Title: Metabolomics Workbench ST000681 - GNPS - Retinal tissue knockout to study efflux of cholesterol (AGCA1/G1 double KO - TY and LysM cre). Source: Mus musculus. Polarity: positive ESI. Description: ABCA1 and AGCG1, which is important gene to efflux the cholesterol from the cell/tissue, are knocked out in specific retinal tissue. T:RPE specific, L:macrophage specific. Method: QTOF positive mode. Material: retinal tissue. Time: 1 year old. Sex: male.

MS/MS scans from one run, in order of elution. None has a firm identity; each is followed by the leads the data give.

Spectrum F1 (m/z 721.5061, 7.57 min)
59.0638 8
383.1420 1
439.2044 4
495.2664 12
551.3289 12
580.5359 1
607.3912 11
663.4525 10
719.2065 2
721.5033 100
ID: Tentative composition C44H70N2O4P+. This ion alone may not settle the call.
Assigned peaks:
m/z 721.5033 C44H70N2O4P+ precursor
m/z 663.4525 C42H64O4P+ (loss of C2H6N2)
m/z 607.3912 C38H56O4P+
m/z 551.3289 C34H48O4P+
m/z 495.2664 C30H40O4P+
m/z 439.2044 C26H32O4P+

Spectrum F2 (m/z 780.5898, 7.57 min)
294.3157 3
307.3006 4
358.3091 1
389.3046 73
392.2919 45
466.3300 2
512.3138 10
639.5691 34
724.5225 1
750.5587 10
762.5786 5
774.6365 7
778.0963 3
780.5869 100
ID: Tentatively the lipid PE O-40:5 (C45H82NO7P, [M+H]+).
Assigned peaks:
m/z 780.5869 C45H83NO7P+ precursor
m/z 762.5786 C45H81NO6P+ (loss of H2O)
m/z 750.5587 C44H79O7P+•
m/z 639.5691 C43H75O3+
m/z 512.3138 C27H47NO6P+
m/z 392.2919 C20H43NO4P+
m/z 389.3046 C25H41O3+
m/z 307.3006 C21H39O+

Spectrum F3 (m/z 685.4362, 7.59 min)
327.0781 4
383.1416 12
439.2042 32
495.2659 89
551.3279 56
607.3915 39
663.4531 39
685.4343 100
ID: [M+Na]+ of C42H63O4P; best candidate, uncertain: Tris(2,4-di-tert-butylphenyl)phosphate, CC(C)(C)c1ccc(OP(=O)(Oc2ccc(C(C)(C)C)cc2C(C)(C)C)Oc2ccc(C(C)(C)C)cc2C(C)(C)C)c(C(C)(C)C)c1. Likely class: Organic phosphoric acids and derivatives.
Structure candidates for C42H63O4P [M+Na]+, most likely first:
Tris(2,4-di-tert-butylphenyl)phosphate, CC(C)(C)c1ccc(OP(=O)(Oc2ccc(C(C)(C)C)cc2C(C)(C)C)Oc2ccc(C(C)(C)C)cc2C(C)(C)C)c(C(C)(C)C)c1 0.63
tris(3,5-ditert-butylphenyl) phosphate, CC(C)(C)c1cc(OP(=O)(Oc2cc(C(C)(C)C)cc(C(C)(C)C)c2)Oc2cc(C(C)(C)C)cc(C(C)(C)C)c2)cc(C(C)(C)C)c1 0.05
not listed 0.32

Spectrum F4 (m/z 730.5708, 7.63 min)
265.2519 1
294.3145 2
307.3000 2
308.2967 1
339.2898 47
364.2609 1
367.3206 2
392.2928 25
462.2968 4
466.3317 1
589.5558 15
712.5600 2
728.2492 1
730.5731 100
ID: Tentatively the lipid PE O-36:2 (C41H80NO7P, [M+H]+).
Assigned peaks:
m/z 730.5731 C41H81NO7P+ precursor
m/z 589.5558 C39H73O3+
m/z 462.2968 C23H45NO6P+
m/z 339.2898 C21H39O3+
m/z 307.3000 C21H39O+

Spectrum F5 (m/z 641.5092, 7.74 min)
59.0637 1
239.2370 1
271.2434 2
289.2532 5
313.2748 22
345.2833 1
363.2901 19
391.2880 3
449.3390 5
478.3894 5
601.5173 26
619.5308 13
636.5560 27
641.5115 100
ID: Tentative composition C39H70NaO5+.
Assigned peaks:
m/z 641.5115 C39H70NaO5+ precursor
m/z 391.2880 C24H39O4+
m/z 313.2748 C19H37O3+
m/z 289.2532 C20H33O+
m/z 271.2434 C20H31+

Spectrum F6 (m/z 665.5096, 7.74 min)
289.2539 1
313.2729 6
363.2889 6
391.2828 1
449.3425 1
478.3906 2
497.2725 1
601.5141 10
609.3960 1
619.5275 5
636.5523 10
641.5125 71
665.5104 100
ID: Tentative composition C41H70NaO5+. This ion alone may not settle the call.

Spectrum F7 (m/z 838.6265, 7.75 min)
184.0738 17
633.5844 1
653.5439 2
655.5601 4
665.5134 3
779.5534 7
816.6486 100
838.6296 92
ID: The ion is C46H90NNaO8P+. This ion alone may not settle the call.

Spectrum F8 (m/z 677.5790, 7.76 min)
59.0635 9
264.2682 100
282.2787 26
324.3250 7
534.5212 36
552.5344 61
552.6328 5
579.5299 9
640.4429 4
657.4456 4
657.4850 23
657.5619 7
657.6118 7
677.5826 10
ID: Likely CCCCCCCCCCCCCC=CC(O)C(CNC1C=C(CO)C(O)C(O)C1O)NC(=O)CCCCCCCCCCCCCCC or a close isomer (C41H78N2O6, [M+H-H2O]+).
Structure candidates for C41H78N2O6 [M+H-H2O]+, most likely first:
CCCCCCCCCCCCCC=CC(O)C(CNC1C=C(CO)C(O)C(O)C1O)NC(=O)CCCCCCCCCCCCCCC 0.72
not listed 0.28
Assigned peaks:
m/z 677.5826 C41H77N2O5+ precursor
m/z 579.5299 C39H67N2O+ (loss of C2H10O4)
m/z 552.5344 C35H70NO3+
m/z 534.5212 C39H66+•
m/z 324.3250 C21H42NO+
m/z 282.2787 C18H36NO+
m/z 264.2682 C18H34N+

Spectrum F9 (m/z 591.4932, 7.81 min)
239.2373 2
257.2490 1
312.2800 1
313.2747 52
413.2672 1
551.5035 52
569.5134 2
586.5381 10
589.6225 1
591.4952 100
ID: Tentative composition C35H68NaO5+.
Assigned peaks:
m/z 591.4952 C35H68NaO5+ precursor
m/z 313.2747 C19H37O3+

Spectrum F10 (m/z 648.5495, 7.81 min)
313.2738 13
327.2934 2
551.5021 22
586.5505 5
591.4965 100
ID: Tentative composition C40H74NO5+.
Assigned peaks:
m/z 591.4965 C37H67O5+ (loss of C3H7N)
m/z 551.5021 C35H67O4+ (loss of C5H7NO)
m/z 313.2738 C19H37O3+

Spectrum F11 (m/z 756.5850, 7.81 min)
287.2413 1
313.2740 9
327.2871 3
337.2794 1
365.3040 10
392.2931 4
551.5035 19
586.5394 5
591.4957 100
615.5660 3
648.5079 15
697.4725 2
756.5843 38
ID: Tentative composition C43H83NO7P+.
Assigned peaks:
m/z 756.5843 C43H83NO7P+ precursor
m/z 551.5035 C35H67O4+
m/z 365.3040 C23H41O3+
m/z 313.2740 C19H37O3+

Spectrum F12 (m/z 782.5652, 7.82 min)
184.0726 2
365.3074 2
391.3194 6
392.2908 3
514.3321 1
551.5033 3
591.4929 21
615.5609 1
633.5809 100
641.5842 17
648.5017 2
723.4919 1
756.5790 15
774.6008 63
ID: Tentative composition C44H81NO8P+.
Assigned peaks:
m/z 633.5809 C41H77O4+
m/z 591.4929 C37H68O3P+
m/z 391.3194 C25H43O3+

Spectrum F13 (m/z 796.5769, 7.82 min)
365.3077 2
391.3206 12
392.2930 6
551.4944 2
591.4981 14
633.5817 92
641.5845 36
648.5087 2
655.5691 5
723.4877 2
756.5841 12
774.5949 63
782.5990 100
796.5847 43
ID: Tentative composition C43H84NNaO8P+. Likely class: Glycerophospholipids. A better scan would help confirm this.
Assigned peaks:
m/z 796.5847 C43H84NNaO8P+ precursor
m/z 641.5845 C41H78NaO3+

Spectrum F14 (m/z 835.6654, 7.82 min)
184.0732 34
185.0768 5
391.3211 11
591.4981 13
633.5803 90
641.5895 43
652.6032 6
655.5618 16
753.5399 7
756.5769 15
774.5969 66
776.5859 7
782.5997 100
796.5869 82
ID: Tentative composition C47H93N2NaO6P+. This ion alone may not settle the call.

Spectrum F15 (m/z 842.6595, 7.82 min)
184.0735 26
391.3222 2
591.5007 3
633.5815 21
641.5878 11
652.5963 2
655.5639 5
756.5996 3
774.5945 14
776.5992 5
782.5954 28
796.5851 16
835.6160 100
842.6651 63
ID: Tentative composition C48H93NO8P+. Much of the strong signal is not assigned to this ion.

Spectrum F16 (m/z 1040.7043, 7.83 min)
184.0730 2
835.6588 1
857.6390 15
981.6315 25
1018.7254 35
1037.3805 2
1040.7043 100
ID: The ion is C62H100NNaO8P+. Likely class: Glycerophospholipids.
Assigned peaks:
m/z 1040.7043 C62H100NNaO8P+ precursor
m/z 981.6315 C59H91NaO8P+ (loss of C3H9N)

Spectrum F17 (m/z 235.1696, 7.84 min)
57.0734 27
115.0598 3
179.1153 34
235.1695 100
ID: Tentative composition C15H23O2+.

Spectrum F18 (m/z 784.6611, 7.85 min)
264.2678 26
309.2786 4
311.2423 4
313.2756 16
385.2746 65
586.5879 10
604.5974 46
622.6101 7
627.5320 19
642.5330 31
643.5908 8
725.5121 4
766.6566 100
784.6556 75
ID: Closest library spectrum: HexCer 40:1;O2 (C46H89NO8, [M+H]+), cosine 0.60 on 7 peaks; too weak to name it. Precursor loses H2O to 766.6566, C6H12O6 to 604.5974.

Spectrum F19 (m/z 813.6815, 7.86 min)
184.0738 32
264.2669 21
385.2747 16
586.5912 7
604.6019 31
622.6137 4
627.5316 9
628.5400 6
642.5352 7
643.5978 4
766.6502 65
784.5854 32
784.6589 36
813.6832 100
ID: C47H94N2O6P+; most likely C47H93N2O6P as [M+H]+. No structure assigned. Likely class: Sphingolipids.
Assigned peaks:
m/z 813.6832 C47H94N2O6P+ precursor
m/z 784.6589 C46H91NO6P+ (loss of CH3N)
m/z 766.6502 C46H89NO5P+ (loss of CH5NO)
m/z 622.6137 C40H80NO3+
m/z 604.6019 C40H78NO2+
m/z 586.5912 C40H76NO+
m/z 184.0738 C5H15NO4P+

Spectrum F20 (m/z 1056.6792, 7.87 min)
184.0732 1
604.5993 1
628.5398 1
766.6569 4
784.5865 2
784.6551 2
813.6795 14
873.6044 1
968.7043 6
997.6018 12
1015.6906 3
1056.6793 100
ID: Likely the lipid PC 54:12 (C62H100NO8P, [M+K]+). This ion alone may not settle the call.

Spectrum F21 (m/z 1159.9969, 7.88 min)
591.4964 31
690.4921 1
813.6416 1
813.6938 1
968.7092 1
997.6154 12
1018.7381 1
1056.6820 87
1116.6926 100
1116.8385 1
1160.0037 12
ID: Tentative composition C70H136NaO10+. This ion alone may not settle the call. Much of the strong signal is not assigned to this ion.

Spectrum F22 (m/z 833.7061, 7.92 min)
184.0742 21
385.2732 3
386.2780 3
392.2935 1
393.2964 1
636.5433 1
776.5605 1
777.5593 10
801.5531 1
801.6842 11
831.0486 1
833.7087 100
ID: Tentatively the lipid SM 42:0;O3 (C47H97N2O7P, [M+H]+). A better scan would help confirm this.
Assigned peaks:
m/z 833.7087 C47H98N2O7P+ precursor
m/z 801.6842 C46H94N2O6P+ (loss of CH4O)
m/z 184.0742 C5H15NO4P+

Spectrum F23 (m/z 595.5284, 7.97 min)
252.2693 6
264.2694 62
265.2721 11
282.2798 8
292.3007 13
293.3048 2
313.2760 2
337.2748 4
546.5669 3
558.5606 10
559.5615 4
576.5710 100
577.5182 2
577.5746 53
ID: The ion is C37H71O5+. This ion alone may not settle the call. Much of the strong signal is not assigned to this ion.

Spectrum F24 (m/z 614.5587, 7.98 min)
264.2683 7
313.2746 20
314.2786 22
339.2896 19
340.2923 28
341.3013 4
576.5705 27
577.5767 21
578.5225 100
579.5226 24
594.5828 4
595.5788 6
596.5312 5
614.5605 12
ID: Tentative composition C37H74NO5+. What was isolated is the M+2 isotope of that ion.

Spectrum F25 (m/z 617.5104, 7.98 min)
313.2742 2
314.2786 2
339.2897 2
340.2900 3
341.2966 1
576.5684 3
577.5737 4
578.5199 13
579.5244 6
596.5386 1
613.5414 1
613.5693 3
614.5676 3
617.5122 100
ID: The ion is C37H70NaO5+. This ion alone may not settle the call.

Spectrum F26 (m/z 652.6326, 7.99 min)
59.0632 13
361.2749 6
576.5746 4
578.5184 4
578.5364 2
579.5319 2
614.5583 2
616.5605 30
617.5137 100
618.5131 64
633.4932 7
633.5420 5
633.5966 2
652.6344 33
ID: Reads as inorganic or metal-containing ion. A better scan would help confirm this.

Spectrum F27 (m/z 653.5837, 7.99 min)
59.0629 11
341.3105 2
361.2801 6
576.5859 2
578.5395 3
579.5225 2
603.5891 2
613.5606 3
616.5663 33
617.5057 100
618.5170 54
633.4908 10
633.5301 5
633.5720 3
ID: Reads as inorganic or metal-containing ion. A better scan would help confirm this.

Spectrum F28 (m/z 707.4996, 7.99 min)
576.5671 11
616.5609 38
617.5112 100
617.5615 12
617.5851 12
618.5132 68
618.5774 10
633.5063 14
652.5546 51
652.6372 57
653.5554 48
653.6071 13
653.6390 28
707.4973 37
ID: The ion is C43H72KO5+. This ion alone may not settle the call. Much of the strong signal is not assigned to this ion.

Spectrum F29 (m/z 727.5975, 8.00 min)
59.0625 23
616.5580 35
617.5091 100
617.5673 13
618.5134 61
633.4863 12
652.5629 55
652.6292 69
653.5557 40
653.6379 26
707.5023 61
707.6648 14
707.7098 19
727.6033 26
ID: The ion is C45H79N2O5+. This ion alone may not settle the call.
